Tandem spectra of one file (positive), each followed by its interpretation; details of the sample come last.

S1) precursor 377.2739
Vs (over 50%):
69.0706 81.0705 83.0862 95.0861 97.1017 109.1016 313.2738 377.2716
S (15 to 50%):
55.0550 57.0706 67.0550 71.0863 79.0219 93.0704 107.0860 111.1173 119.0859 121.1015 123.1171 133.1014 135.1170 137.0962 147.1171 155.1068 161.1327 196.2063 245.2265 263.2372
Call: Ranked ion formulas (unconfirmed): C20H41O4S+ (96% of fragment height). If right, neutral C20H40O4S, [M+H]+. Under C20H41O4S+: peaks explained: 313.2738 C19H37O3+, 263.2372 C18H31O+, 245.2265 C18H29+, 161.1327 C12H17+, 155.1068 C9H15O2+, 147.1171 C11H15+, 137.0962 C9H13O+, 135.1170 C10H15+, 133.1014 C10H13+, 123.1171 C9H15+, 121.1015 C9H13+, 119.0859 C9H11+, 111.1173 C8H15+, 109.1016 C8H13+, 107.0860 C8H11+, 97.1017 C7H13+, 95.0861 C7H11+, 93.0704 C7H9+, 83.0862 C6H11+, 81.0705 C6H9+, 79.0219 C2H7OS+, 71.0863 C5H11+, 69.0706 C5H9+, 67.0550 C5H7+, 57.0706 C4H9+, 55.0550 C4H7+. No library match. tR 10.0 min.

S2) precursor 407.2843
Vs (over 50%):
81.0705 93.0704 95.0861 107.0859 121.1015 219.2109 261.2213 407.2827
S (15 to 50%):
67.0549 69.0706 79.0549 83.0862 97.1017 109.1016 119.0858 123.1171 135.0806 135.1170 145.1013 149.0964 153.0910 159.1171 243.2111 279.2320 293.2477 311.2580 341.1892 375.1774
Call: Fragments with one fitting formula: 159.1171 C12H15+, 145.1013 C11H13+, 135.1170 C10H15+, 123.1171 C9H15+, 121.1015 C9H13+, 119.0858 C9H11+, 109.1016 C8H13+, 107.0859 C8H11+, 97.1017 C7H13+, 95.0861 C7H11+, 93.0704 C7H9+, 83.0862 C6H11+, 81.0705 C6H9+, 79.0549 C6H7+, 69.0706 C5H9+, 67.0549 C5H7+. Ranked ion formulas (unconfirmed): C21H43O5S+ (92% of fragment height). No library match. tR 10.1 min.

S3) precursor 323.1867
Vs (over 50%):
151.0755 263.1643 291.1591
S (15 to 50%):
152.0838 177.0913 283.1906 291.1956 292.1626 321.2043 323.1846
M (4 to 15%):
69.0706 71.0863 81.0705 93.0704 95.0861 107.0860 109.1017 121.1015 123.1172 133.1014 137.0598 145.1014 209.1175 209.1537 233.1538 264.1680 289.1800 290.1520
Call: Likely formula C18H26O5 ([M+H]+, ion C18H27O5+). tR 10.1 min.
Peak assignments: m/z 323.1846 precursor | m/z 291.1591 C17H23O4+ (CH4O lost) | m/z 263.1643 C16H23O3+ (C2H4O2 lost) | m/z 233.1538 C15H21O2+ (C3H6O3 lost) | m/z 209.1537 C13H21O2+ (C5H6O3 lost) | m/z 209.1175 C12H17O3+ (C6H10O2 lost) | m/z 177.0913 C11H13O2+ (C7H14O3 lost) | m/z 152.0838 C9H12O2+• | m/z 151.0755 C9H11O2+ (C9H16O3 lost) | m/z 145.1014 C11H13+ (C7H14O5 lost) | m/z 137.0598 C8H9O2+ (C10H18O3 lost) | m/z 133.1014 C10H13+ (C8H14O5 lost) | m/z 123.1172 C9H15+ | m/z 121.1015 C9H13+ | m/z 109.1017 C8H13+ | m/z 107.0860 C8H11+ | m/z 95.0861 C7H11+ | m/z 93.0704 C7H9+ | m/z 81.0705 C6H9+ | m/z 71.0863 C5H11+ | m/z 69.0706 C5H9+

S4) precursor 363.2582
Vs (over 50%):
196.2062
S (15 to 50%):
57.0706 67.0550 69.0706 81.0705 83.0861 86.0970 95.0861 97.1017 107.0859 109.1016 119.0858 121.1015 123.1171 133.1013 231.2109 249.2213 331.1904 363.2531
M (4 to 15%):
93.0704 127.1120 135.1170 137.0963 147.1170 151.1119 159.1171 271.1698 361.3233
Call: Fragments with one fitting formula: 159.1171 C12H15+, 147.1170 C11H15+, 135.1170 C10H15+, 133.1013 C10H13+, 123.1171 C9H15+, 121.1015 C9H13+, 119.0858 C9H11+, 109.1016 C8H13+, 107.0859 C8H11+, 97.1017 C7H13+, 95.0861 C7H11+, 93.0704 C7H9+, 86.0970 C5H12N+, 83.0861 C6H11+, 81.0705 C6H9+, 69.0706 C5H9+, 67.0550 C5H7+, 57.0706 C4H9+. Ranked ion formulas (unconfirmed): C20H35N4S+ (92% of fragment height). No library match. tR 10.1 min.

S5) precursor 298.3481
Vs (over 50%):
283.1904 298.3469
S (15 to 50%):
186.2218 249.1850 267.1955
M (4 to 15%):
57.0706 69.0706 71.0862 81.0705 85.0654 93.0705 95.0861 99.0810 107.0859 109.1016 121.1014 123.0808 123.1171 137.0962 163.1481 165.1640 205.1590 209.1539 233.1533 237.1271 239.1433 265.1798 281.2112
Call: Best ion formula, uncertain: C20H44N+. tR 10.1 min.

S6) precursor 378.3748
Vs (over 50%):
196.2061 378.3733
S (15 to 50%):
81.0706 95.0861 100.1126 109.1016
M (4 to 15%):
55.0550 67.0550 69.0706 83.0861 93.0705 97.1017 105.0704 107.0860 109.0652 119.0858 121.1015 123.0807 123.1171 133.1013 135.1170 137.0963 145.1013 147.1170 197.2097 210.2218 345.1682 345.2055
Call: Best ion formula, uncertain: C25H48NO+. This scan alone may not settle the call. tR 10.1 min.
Peak assignments: m/z 378.3733 precursor | m/z 210.2218 C14H28N+ (C11H20O lost) | m/z 196.2061 C13H26N+ (C12H22O lost) | m/z 147.1170 C11H15+ | m/z 145.1013 C11H13+ | m/z 137.0963 C9H13O+ | m/z 135.1170 C10H15+ | m/z 133.1013 C10H13+ | m/z 123.1171 C9H15+ | m/z 123.0807 C8H11O+ | m/z 121.1015 C9H13+ | m/z 119.0858 C9H11+ | m/z 109.1016 C8H13+ | m/z 109.0652 C7H9O+ | m/z 107.0860 C8H11+ | m/z 105.0704 C8H9+ | m/z 100.1126 C6H14N+ | m/z 97.1017 C7H13+ | m/z 95.0861 C7H11+ | m/z 93.0705 C7H9+ | m/z 83.0861 C6H11+ | m/z 81.0706 C6H9+ | m/z 69.0706 C5H9+ | m/z 67.0550 C5H7+ | m/z 55.0550 C4H7+

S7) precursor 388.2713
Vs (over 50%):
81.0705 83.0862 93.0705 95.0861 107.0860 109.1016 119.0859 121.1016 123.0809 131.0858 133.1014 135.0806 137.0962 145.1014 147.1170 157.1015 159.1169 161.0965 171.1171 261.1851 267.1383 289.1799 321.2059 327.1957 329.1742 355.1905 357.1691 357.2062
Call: Best ion formula, uncertain: C20H38NO6+. tR 10.1 min.
Peak assignments: m/z 321.2059 C19H29O4+ (CH9NO2 lost) | m/z 289.1799 C18H25O3+ (C2H13NO3 lost) | m/z 261.1851 C17H25O2+ (C3H13NO4 lost) | m/z 171.1171 C13H15+ | m/z 161.0965 C11H13O+ | m/z 159.1169 C12H15+ | m/z 157.1015 C12H13+ | m/z 147.1170 C11H15+ | m/z 145.1014 C11H13+ | m/z 137.0962 C9H13O+ | m/z 135.0806 C9H11O+ | m/z 133.1014 C10H13+ | m/z 131.0858 C10H11+ | m/z 123.0809 C8H11O+ | m/z 121.1016 C9H13+ | m/z 119.0859 C9H11+ | m/z 109.1016 C8H13+ | m/z 107.0860 C8H11+ | m/z 95.0861 C7H11+ | m/z 93.0705 C7H9+ | m/z 83.0862 C6H11+ | m/z 81.0705 C6H9+

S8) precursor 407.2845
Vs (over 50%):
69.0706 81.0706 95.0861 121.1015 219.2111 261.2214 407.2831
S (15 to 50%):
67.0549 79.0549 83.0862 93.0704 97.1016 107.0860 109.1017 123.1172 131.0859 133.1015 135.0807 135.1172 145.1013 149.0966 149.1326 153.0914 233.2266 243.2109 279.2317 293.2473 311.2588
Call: Fragments with one fitting formula: 149.1326 C11H17+, 149.0966 C10H13O+, 145.1013 C11H13+, 135.1172 C10H15+, 133.1015 C10H13+, 131.0859 C10H11+, 123.1172 C9H15+, 121.1015 C9H13+, 109.1017 C8H13+, 107.0860 C8H11+, 97.1016 C7H13+, 95.0861 C7H11+, 93.0704 C7H9+, 83.0862 C6H11+, 81.0706 C6H9+, 79.0549 C6H7+, 69.0706 C5H9+, 67.0549 C5H7+. Ranked ion formulas (unconfirmed): C21H43O5S+ (100% of fragment height). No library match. tR 10.2 min.

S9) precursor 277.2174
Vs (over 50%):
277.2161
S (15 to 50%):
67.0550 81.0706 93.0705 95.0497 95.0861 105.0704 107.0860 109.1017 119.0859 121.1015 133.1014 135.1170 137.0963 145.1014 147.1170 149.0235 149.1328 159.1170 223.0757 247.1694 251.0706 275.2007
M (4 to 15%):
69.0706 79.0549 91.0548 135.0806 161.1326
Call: The ion is C18H29O2+. tR 10.2 min.
Peak assignments: m/z 277.2161 precursor | m/z 247.1694 C16H23O2+ (C2H6 lost) | m/z 161.1326 C12H17+ (C6H12O2 lost) | m/z 159.1170 C12H15+ (C6H14O2 lost) | m/z 149.1328 C11H17+ (C7H12O2 lost) | m/z 147.1170 C11H15+ (C7H14O2 lost) | m/z 145.1014 C11H13+ (C7H16O2 lost) | m/z 137.0963 C9H13O+ (C9H16O lost) | m/z 135.1170 C10H15+ (C8H14O2 lost) | m/z 135.0806 C9H11O+ (C9H18O lost) | m/z 133.1014 C10H13+ (C8H16O2 lost) | m/z 121.1015 C9H13+ (C9H16O2 lost) | m/z 119.0859 C9H11+ (C9H18O2 lost) | m/z 109.1017 C8H13+ (C10H16O2 lost) | m/z 107.0860 C8H11+ (C10H18O2 lost) | m/z 105.0704 C8H9+ (C10H20O2 lost) | m/z 95.0861 C7H11+ (C11H18O2 lost) | m/z 95.0497 C6H7O+ (C12H22O lost) | m/z 93.0705 C7H9+ (C11H20O2 lost) | m/z 91.0548 C7H7+ (C11H22O2 lost) | m/z 81.0706 C6H9+ (C12H20O2 lost) | m/z 79.0549 C6H7+ (C12H22O2 lost) | m/z 69.0706 C5H9+ | m/z 67.0550 C5H7+

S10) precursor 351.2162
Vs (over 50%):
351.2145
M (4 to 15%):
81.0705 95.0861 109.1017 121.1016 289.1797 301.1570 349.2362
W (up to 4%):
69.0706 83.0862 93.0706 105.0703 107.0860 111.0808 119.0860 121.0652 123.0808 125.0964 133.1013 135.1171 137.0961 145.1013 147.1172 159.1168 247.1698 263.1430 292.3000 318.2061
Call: Likely formula C18H32O5 ([M+Na]+, ion C18H32NaO5+). Another ion of the same compound would help confirm this. tR 10.2 min.
Peak assignments: m/z 351.2145 precursor | m/z 247.1698 C16H23O2+ (C2H9NaO3 lost) | m/z 159.1168 C12H15+ (C6H17NaO5 lost) | m/z 147.1172 C11H15+ | m/z 145.1013 C11H13+ | m/z 137.0961 C9H13O+ | m/z 135.1171 C10H15+ | m/z 133.1013 C10H13+ | m/z 125.0964 C8H13O+ | m/z 123.0808 C8H11O+ | m/z 121.1016 C9H13+ | m/z 121.0652 C8H9O+ | m/z 119.0860 C9H11+ | m/z 111.0808 C7H11O+ | m/z 109.1017 C8H13+ | m/z 107.0860 C8H11+ | m/z 105.0703 C8H9+ | m/z 95.0861 C7H11+ | m/z 93.0706 C7H9+ | m/z 83.0862 C6H11+ | m/z 81.0705 C6H9+ | m/z 69.0706 C5H9+

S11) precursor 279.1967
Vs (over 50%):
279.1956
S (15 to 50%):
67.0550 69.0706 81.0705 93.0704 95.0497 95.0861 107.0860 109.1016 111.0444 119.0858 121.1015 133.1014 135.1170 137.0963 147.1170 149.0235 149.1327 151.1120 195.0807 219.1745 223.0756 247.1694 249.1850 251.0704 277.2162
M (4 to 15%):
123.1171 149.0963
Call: The ion is C17H27O3+. tR 10.2 min.
Peak assignments: m/z 279.1956 precursor | m/z 249.1850 C16H25O2+ (CH2O lost) | m/z 247.1694 C16H23O2+ (CH4O lost) | m/z 219.1745 C15H23O+ (C2H4O2 lost) | m/z 151.1120 C10H15O+ (C7H12O2 lost) | m/z 149.1327 C11H17+ (C6H10O3 lost) | m/z 149.0963 C10H13O+ (C7H14O2 lost) | m/z 147.1170 C11H15+ (C6H12O3 lost) | m/z 137.0963 C9H13O+ (C8H14O2 lost) | m/z 135.1170 C10H15+ (C7H12O3 lost) | m/z 133.1014 C10H13+ (C7H14O3 lost) | m/z 123.1171 C9H15+ (C8H12O3 lost) | m/z 121.1015 C9H13+ (C8H14O3 lost) | m/z 119.0858 C9H11+ (C8H16O3 lost) | m/z 111.0444 C6H7O2+ (C11H20O lost) | m/z 109.1016 C8H13+ (C9H14O3 lost) | m/z 107.0860 C8H11+ (C9H16O3 lost) | m/z 95.0861 C7H11+ (C10H16O3 lost) | m/z 95.0497 C6H7O+ (C11H20O2 lost) | m/z 93.0704 C7H9+ (C10H18O3 lost) | m/z 81.0705 C6H9+ (C11H18O3 lost) | m/z 69.0706 C5H9+ | m/z 67.0550 C5H7+

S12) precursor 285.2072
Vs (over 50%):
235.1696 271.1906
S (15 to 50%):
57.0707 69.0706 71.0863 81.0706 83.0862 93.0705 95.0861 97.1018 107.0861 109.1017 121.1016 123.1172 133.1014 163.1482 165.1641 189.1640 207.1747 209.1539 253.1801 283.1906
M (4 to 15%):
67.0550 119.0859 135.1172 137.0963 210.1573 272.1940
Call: Likely formula C16H28O4 ([M+H]+, ion C16H29O4+). tR 10.2 min.
Peak assignments: m/z 271.1906 C15H27O4+ (CH2 lost) | m/z 253.1801 C15H25O3+ (CH4O lost) | m/z 235.1696 C15H23O2+ (CH6O2 lost) | m/z 209.1539 C13H21O2+ (C3H8O2 lost) | m/z 207.1747 C14H23O+ (C2H6O3 lost) | m/z 189.1640 C14H21+ (C2H8O4 lost) | m/z 165.1641 C12H21+ (C4H8O4 lost) | m/z 163.1482 C12H19+ (C4H10O4 lost) | m/z 137.0963 C9H13O+ (C7H16O3 lost) | m/z 135.1172 C10H15+ (C6H14O4 lost) | m/z 133.1014 C10H13+ (C6H16O4 lost) | m/z 123.1172 C9H15+ (C7H14O4 lost) | m/z 121.1016 C9H13+ (C7H16O4 lost) | m/z 119.0859 C9H11+ (C7H18O4 lost) | m/z 109.1017 C8H13+ (C8H16O4 lost) | m/z 107.0861 C8H11+ (C8H18O4 lost) | m/z 97.1018 C7H13+ (C9H16O4 lost) | m/z 95.0861 C7H11+ (C9H18O4 lost) | m/z 93.0705 C7H9+ (C9H20O4 lost) | m/z 83.0862 C6H11+ | m/z 81.0706 C6H9+ | m/z 71.0863 C5H11+ | m/z 69.0706 C5H9+ | m/z 67.0550 C5H7+ | m/z 57.0707 C4H9+

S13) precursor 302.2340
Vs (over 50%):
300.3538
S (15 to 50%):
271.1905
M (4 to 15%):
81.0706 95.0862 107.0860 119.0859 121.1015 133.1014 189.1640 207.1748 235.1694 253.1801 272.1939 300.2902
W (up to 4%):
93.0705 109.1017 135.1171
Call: Likely formula C16H28O4 ([M+NH4]+, ion C16H32NO4+). Much of the strong signal is not assigned to this ion. tR 10.2 min.

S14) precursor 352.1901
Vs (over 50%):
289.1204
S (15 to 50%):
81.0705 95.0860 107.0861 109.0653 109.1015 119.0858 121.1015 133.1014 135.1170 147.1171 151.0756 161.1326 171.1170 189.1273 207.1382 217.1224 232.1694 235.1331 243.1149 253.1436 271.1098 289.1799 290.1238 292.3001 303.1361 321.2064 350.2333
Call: Fragments with one fitting formula: 171.1170 C13H15+, 161.1326 C12H17+, 147.1171 C11H15+, 135.1170 C10H15+, 133.1014 C10H13+, 121.1015 C9H13+, 119.0858 C9H11+, 109.1015 C8H13+, 109.0653 C7H9O+, 107.0861 C8H11+, 95.0860 C7H11+, 81.0705 C6H9+. Formula: undetermined. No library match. tR 10.2 min.

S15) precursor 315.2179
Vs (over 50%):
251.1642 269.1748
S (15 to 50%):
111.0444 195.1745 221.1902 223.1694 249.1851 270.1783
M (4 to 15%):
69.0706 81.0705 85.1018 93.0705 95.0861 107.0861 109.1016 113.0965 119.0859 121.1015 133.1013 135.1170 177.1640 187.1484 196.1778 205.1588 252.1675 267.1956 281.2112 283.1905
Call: Likely formula C17H30O5 ([M+H]+, ion C17H31O5+). tR 10.2 min.
Peak assignments: m/z 283.1905 C16H27O4+ (CH4O lost) | m/z 269.1748 C15H25O4+ (C2H6O lost) | m/z 267.1956 C16H27O3+ (CH4O2 lost) | m/z 251.1642 C15H23O3+ (C2H8O2 lost) | m/z 249.1851 C16H25O2+ (CH6O3 lost) | m/z 223.1694 C14H23O2+ (C3H8O3 lost) | m/z 221.1902 C15H25O+ (C2H6O4 lost) | m/z 205.1588 C14H21O+ (C3H10O4 lost) | m/z 195.1745 C13H23O+ (C4H8O4 lost) | m/z 187.1484 C14H19+ (C3H12O5 lost) | m/z 177.1640 C13H21+ (C4H10O5 lost) | m/z 135.1170 C10H15+ (C7H16O5 lost) | m/z 133.1013 C10H13+ (C7H18O5 lost) | m/z 121.1015 C9H13+ (C8H18O5 lost) | m/z 119.0859 C9H11+ (C8H20O5 lost) | m/z 113.0965 C7H13O+ | m/z 111.0444 C6H7O2+ | m/z 109.1016 C8H13+ | m/z 107.0861 C8H11+ | m/z 95.0861 C7H11+ | m/z 93.0705 C7H9+ | m/z 85.1018 C6H13+ | m/z 81.0705 C6H9+ | m/z 69.0706 C5H9+

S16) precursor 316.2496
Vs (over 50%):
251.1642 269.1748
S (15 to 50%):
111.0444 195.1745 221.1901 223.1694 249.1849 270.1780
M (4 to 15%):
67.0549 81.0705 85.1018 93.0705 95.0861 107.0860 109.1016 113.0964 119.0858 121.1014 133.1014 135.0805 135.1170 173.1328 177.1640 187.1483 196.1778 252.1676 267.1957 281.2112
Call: Likely formula C17H30O4 ([M+NH4]+, ion C17H34NO4+). tR 10.2 min.

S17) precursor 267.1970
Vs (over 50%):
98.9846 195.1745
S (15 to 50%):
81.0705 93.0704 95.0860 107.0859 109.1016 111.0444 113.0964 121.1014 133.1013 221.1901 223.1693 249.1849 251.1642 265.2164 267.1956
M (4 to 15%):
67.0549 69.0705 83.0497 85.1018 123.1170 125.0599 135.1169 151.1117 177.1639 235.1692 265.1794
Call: Likely formula C16H26O3 ([M+H]+, ion C16H27O3+). tR 10.2 min.
Peak assignments: m/z 267.1956 precursor | m/z 251.1642 C15H23O3+ (CH4 lost) | m/z 249.1849 C16H25O2+ (H2O lost) | m/z 235.1692 C15H23O2+ (CH4O lost) | m/z 223.1693 C14H23O2+ (C2H4O lost) | m/z 221.1901 C15H25O+ (CH2O2 lost) | m/z 195.1745 C13H23O+ (C3H4O2 lost) | m/z 177.1639 C13H21+ (C3H6O3 lost) | m/z 151.1117 C10H15O+ (C6H12O2 lost) | m/z 135.1169 C10H15+ (C6H12O3 lost) | m/z 133.1013 C10H13+ (C6H14O3 lost) | m/z 125.0599 C7H9O2+ (C9H18O lost) | m/z 123.1170 C9H15+ (C7H12O3 lost) | m/z 121.1014 C9H13+ (C7H14O3 lost) | m/z 113.0964 C7H13O+ (C9H14O2 lost) | m/z 111.0444 C6H7O2+ (C10H20O lost) | m/z 109.1016 C8H13+ (C8H14O3 lost) | m/z 107.0859 C8H11+ (C8H16O3 lost) | m/z 95.0860 C7H11+ (C9H16O3 lost) | m/z 93.0704 C7H9+ (C9H18O3 lost) | m/z 85.1018 C6H13+ (C10H14O3 lost) | m/z 83.0497 C5H7O+ (C11H20O2 lost) | m/z 81.0705 C6H9+ (C10H18O3 lost) | m/z 69.0705 C5H9+ (C11H18O3 lost) | m/z 67.0549 C5H7+

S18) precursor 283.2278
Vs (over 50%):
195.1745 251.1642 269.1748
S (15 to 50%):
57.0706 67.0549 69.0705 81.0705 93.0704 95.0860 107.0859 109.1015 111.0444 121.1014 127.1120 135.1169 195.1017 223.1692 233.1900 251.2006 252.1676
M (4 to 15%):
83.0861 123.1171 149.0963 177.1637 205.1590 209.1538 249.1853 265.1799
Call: The ion is C17H31O3+. tR 10.2 min.
Peak assignments: m/z 251.2006 C16H27O2+ (CH4O lost) | m/z 249.1853 C16H25O2+ (CH6O lost) | m/z 233.1900 C16H25O+ (CH6O2 lost) | m/z 223.1692 C14H23O2+ (C3H8O lost) | m/z 209.1538 C13H21O2+ (C4H10O lost) | m/z 205.1590 C14H21O+ (C3H10O2 lost) | m/z 195.1745 C13H23O+ (C4H8O2 lost) | m/z 177.1637 C13H21+ (C4H10O3 lost) | m/z 149.0963 C10H13O+ (C7H18O2 lost) | m/z 135.1169 C10H15+ (C7H16O3 lost) | m/z 127.1120 C8H15O+ (C9H16O2 lost) | m/z 123.1171 C9H15+ (C8H16O3 lost) | m/z 121.1014 C9H13+ (C8H18O3 lost) | m/z 111.0444 C6H7O2+ (C11H24O lost) | m/z 109.1015 C8H13+ (C9H18O3 lost) | m/z 107.0859 C8H11+ (C9H20O3 lost) | m/z 95.0860 C7H11+ (C10H20O3 lost) | m/z 93.0704 C7H9+ (C10H22O3 lost) | m/z 83.0861 C6H11+ | m/z 81.0705 C6H9+ | m/z 69.0705 C5H9+ | m/z 67.0549 C5H7+ | m/z 57.0706 C4H9+

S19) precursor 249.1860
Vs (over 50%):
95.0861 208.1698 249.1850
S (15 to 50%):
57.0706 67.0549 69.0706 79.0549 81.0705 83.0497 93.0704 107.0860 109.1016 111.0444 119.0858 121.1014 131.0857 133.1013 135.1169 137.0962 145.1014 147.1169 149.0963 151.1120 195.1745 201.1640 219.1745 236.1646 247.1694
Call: The ion is C16H25O2+. tR 10.2 min.
Peak assignments: m/z 249.1850 precursor | m/z 219.1745 C15H23O+ (CH2O lost) | m/z 201.1640 C15H21+ (CH4O2 lost) | m/z 195.1745 C13H23O+ (C3H2O lost) | m/z 151.1120 C10H15O+ (C6H10O lost) | m/z 149.0963 C10H13O+ (C6H12O lost) | m/z 147.1169 C11H15+ (C5H10O2 lost) | m/z 145.1014 C11H13+ (C5H12O2 lost) | m/z 137.0962 C9H13O+ (C7H12O lost) | m/z 135.1169 C10H15+ (C6H10O2 lost) | m/z 133.1013 C10H13+ (C6H12O2 lost) | m/z 131.0857 C10H11+ (C6H14O2 lost) | m/z 121.1014 C9H13+ (C7H12O2 lost) | m/z 119.0858 C9H11+ (C7H14O2 lost) | m/z 111.0444 C6H7O2+ (C10H18 lost) | m/z 109.1016 C8H13+ (C8H12O2 lost) | m/z 107.0860 C8H11+ (C8H14O2 lost) | m/z 95.0861 C7H11+ (C9H14O2 lost) | m/z 93.0704 C7H9+ (C9H16O2 lost) | m/z 83.0497 C5H7O+ (C11H18O lost) | m/z 81.0705 C6H9+ (C10H16O2 lost) | m/z 79.0549 C6H7+ (C10H18O2 lost) | m/z 69.0706 C5H9+ (C11H16O2 lost) | m/z 67.0549 C5H7+ (C11H18O2 lost) | m/z 57.0706 C4H9+ (C12H16O2 lost)

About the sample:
Listed for the study as a whole: Synechococcus, environmental samples
Mass spectrometer: Q Exactive HF-X
Preparation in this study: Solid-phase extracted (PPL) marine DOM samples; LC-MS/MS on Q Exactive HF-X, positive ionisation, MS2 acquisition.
Method: positive mode, MS2, Q Exactive HF-X
Study: DOM Interlab-LCMS 2021 - lab 18
